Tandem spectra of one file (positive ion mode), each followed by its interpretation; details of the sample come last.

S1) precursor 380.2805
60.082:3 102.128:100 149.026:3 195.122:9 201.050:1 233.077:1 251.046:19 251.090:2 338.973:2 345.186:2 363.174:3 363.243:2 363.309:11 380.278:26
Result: By mass alone: 102.128 C6H16N+. Formula candidates: C22H38NO4+ (score 0.10, explains 36%). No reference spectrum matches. It comes off at 127 s.

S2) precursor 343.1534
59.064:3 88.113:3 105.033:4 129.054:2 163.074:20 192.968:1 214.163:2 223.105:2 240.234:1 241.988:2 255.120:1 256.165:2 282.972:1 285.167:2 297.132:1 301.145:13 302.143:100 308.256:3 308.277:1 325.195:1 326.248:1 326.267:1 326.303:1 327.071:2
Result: Tentative composition C20H23O5+. Some main peaks are unassigned, so the spectrum may be mixed. It comes off at 142 s.

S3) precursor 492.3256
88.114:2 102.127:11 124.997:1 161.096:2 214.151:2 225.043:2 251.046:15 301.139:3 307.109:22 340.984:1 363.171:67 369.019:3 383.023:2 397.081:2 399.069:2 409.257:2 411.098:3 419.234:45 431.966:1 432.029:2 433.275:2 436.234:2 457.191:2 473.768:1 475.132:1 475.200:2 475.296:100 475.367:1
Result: Mass differences fit NH3 to 475.296. Formula candidates: C27H46N3O3S+ (score 0.59, explains 71%). Under C27H46N3O3S+: assigned ions: 475.296 C27H43N2O3S+, 419.234 C23H35N2O3S+, 363.171 C19H27N2O3S+, 307.109 C15H19N2O3S+, 251.046 C11H11N2O3S+, 102.127 C6H16N+. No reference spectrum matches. It comes off at 147 s.

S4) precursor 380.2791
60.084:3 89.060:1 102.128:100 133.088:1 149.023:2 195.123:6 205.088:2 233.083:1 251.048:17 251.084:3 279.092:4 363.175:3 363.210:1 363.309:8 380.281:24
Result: By mass alone: 102.128 C6H16N+. Formula candidates: C22H38NO4+ (score 0.36, explains 42%). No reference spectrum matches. It comes off at 153 s.

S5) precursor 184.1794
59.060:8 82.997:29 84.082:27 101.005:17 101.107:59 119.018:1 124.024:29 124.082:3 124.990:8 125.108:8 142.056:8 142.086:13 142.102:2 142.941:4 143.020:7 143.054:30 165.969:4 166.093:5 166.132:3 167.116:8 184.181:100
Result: Tentative composition C10H22N3+. The call may need more than this one scan. It comes off at 178 s.

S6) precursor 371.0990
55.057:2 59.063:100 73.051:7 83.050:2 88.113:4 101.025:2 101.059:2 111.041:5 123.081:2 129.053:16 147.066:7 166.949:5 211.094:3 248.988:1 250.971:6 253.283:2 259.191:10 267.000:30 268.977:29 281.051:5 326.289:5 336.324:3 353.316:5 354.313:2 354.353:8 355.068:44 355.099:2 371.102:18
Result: Likely siloxane background ion. It comes off at 178 s.

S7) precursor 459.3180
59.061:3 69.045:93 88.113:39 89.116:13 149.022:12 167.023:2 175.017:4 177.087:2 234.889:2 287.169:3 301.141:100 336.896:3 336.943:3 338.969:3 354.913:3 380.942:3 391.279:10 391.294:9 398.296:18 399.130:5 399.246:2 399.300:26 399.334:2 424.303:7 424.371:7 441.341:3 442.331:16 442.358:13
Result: By mass alone: 88.113 C5H14N+, 69.045 C3H5N2+. No confident formula. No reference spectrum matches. It comes off at 237 s.

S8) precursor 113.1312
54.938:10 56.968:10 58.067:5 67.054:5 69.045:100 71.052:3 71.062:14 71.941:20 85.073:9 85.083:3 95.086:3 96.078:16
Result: No confident formula. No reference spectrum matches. It comes off at 249 s.

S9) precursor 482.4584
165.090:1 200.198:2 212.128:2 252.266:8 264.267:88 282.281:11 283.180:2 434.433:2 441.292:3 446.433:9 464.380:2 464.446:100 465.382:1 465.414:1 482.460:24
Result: A weak lead: Cer 30:1;O2, C30H59NO3, [M+H]+. It comes off at 328 s.
Peak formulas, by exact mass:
252.266: C17H34N+
264.267: C18H34N+
446.433: C30H56NO+ loss of 2 H2O
464.446: C30H58NO2+ loss of H2O
482.460: C30H60NO3+ precursor

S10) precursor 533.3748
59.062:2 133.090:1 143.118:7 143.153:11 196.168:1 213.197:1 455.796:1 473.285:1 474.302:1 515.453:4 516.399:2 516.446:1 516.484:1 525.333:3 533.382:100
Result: By mass alone: 143.153 C8H19N2+, 143.118 C7H15N2O+. No confident formula. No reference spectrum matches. It comes off at 328 s.

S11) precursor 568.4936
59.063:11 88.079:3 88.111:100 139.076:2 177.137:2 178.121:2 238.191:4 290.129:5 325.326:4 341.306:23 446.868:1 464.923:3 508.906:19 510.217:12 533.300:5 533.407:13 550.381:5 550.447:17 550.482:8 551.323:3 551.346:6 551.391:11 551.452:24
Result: Formula candidates: C34H66NO5+ (score 0.67, explains 36%). The first would be C34H65NO5 as [M+H]+. Under C34H66NO5+: assigned ions: 550.482 C34H64NO4+, 88.111 C5H14N+. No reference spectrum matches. It comes off at 329 s.

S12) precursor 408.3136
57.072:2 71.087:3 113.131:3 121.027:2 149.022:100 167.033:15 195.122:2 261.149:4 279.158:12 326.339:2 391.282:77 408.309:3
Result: Likely formula C24H38O4 ([M+NH4]+, ion C24H42NO4+). Likely class: Benzene and substituted derivatives. It comes off at 361 s.
Peak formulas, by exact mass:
149.022: C8H5O3+
167.033: C8H7O4+
279.158: C16H23O4+
391.282: C24H39O4+ loss of NH3
408.309: C24H42NO4+ precursor
Ranked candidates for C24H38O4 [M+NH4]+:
Bis(2-ethylhexyl) terephthalate, CCCCC(CC)COC(=O)c1ccc(C(=O)OCC(CC)CCCC)cc1 (30%)
bis(2-ethylhexyl) benzene-1,3-dicarboxylate, CCCCC(CC)COC(=O)c1cccc(C(=O)OCC(CC)CCCC)c1 (9%)
dioctyl benzene-1,4-dicarboxylate, CCCCCCCCOC(=O)c1ccc(C(=O)OCCCCCCCC)cc1 (6%)
bis(6-methylheptyl) benzene-1,3-dicarboxylate, CC(C)CCCCCOC(=O)c1cccc(C(=O)OCCCCCC(C)C)c1 (4%)
dioctyl benzene-1,3-dicarboxylate, CCCCCCCCOC(=O)c1cccc(C(=O)OCCCCCCCC)c1 (4%)
other (47%)

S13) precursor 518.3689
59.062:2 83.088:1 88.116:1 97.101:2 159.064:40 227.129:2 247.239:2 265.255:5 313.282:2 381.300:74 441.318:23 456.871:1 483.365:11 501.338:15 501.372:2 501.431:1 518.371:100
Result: Formula candidates: C27H52NO8+ (score 0.41, explains 65%). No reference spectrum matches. It comes off at 361 s.

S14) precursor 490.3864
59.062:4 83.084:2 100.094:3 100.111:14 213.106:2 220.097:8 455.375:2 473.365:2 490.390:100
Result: By mass alone: 100.111 C6H14N+, 83.084 C6H11+. No confident formula. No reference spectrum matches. It comes off at 381 s.

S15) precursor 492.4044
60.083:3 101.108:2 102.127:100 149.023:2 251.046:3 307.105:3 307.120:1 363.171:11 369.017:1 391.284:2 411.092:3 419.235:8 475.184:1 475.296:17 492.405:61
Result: By mass alone: 102.127 C6H16N+. Formula candidates: C30H54NO4+ (score 0.33, explains 37%). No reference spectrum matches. It comes off at 394 s.

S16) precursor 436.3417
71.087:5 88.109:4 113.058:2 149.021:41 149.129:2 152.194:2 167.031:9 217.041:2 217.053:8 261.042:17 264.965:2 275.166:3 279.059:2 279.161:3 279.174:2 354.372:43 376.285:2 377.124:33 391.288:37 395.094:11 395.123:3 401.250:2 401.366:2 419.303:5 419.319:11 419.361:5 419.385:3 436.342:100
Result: Tentative composition C26H46NO4+. The call may need more than this one scan. It comes off at 402 s.

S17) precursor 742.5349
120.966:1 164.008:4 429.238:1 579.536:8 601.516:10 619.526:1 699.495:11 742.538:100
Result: A weak lead: PE 34:0, C39H78NO8P, [M+Na]+. It comes off at 432 s.
Peak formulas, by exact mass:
164.008: C2H8NNaO4P+
429.238: C20H39NaO6P+
619.526: C37H72NaO5+
699.495: C37H73NaO8P+ loss of C2H5N
742.538: C39H78NNaO8P+ precursor

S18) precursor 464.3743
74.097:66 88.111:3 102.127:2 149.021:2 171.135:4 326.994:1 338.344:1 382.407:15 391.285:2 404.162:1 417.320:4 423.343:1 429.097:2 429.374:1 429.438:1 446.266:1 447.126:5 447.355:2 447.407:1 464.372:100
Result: Tentative composition C28H50NO4+. Likely class: Steroids and steroid derivatives. It comes off at 438 s.
Peak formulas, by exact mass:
74.097: C4H12N+
464.372: C28H50NO4+ precursor

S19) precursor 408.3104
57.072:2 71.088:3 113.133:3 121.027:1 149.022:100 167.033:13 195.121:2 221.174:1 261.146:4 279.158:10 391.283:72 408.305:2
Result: Likely formula C24H38O4 ([M+NH4]+, ion C24H42NO4+). Likely class: Benzene and substituted derivatives. It comes off at 441 s.
Peak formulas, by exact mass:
149.022: C8H5O3+
167.033: C8H7O4+
279.158: C16H23O4+
391.283: C24H39O4+ loss of NH3
408.305: C24H42NO4+ precursor
Ranked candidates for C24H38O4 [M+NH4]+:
Bis(2-ethylhexyl) terephthalate, CCCCC(CC)COC(=O)c1ccc(C(=O)OCC(CC)CCCC)cc1 (30%)
bis(2-ethylhexyl) benzene-1,3-dicarboxylate, CCCCC(CC)COC(=O)c1cccc(C(=O)OCC(CC)CCCC)c1 (9%)
dioctyl benzene-1,4-dicarboxylate, CCCCCCCCOC(=O)c1ccc(C(=O)OCCCCCCCC)cc1 (6%)
bis(6-methylheptyl) benzene-1,3-dicarboxylate, CC(C)CCCCCOC(=O)c1cccc(C(=O)OCCCCCC(C)C)c1 (4%)
dioctyl benzene-1,3-dicarboxylate, CCCCCCCCOC(=O)c1cccc(C(=O)OCCCCCCCC)c1 (4%)
other (47%)

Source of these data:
Sample metadata: material: lipid standards; method: QTOF positive mode; run type: standard
Project: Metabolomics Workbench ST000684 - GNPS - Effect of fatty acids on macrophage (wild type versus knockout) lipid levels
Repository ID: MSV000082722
